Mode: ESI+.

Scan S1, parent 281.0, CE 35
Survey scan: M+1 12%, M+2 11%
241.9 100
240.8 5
Reads as inorganic or metal-containing ion. tR 9.3 min.

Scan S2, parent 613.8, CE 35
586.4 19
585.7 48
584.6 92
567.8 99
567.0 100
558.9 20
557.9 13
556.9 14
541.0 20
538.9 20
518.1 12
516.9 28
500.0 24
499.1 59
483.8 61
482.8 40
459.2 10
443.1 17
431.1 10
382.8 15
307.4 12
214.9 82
Reads as inorganic or metal-containing ion. The spectrum may be mixed. tR 9.5 min.

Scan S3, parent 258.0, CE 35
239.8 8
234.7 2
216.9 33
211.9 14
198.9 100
Reads as inorganic or metal-containing ion. tR 9.7 min.

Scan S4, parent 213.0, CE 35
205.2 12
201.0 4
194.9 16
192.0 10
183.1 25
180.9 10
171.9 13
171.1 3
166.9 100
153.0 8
Reads as inorganic or metal-containing ion. tR 9.5 min.

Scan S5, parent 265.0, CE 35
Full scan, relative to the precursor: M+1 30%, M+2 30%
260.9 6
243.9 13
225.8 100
Reads as inorganic or metal-containing ion. tR 9.4 min.

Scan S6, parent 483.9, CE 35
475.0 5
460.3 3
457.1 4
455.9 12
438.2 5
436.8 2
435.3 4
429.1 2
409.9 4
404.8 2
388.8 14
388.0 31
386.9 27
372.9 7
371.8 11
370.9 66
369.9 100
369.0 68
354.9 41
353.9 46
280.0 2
Reads as inorganic or metal-containing ion. The spectrum may be mixed. tR 9.4 min.

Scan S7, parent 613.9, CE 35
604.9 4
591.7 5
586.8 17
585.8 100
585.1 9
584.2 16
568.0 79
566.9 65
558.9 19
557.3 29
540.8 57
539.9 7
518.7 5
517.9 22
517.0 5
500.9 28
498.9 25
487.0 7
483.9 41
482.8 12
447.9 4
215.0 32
Reads as inorganic or metal-containing ion. The spectrum may be mixed. tR 9.5 min.

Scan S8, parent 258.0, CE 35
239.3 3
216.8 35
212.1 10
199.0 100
Reads as inorganic or metal-containing ion. A better scan would help confirm this. tR 9.3 min.

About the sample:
Listed for the study as a whole: food metagenome, blank sample
Instrument: LTQ-FT (Thermo Fisher Scientific)
This injection: food: Yogurt; organism: food metagenome
Study: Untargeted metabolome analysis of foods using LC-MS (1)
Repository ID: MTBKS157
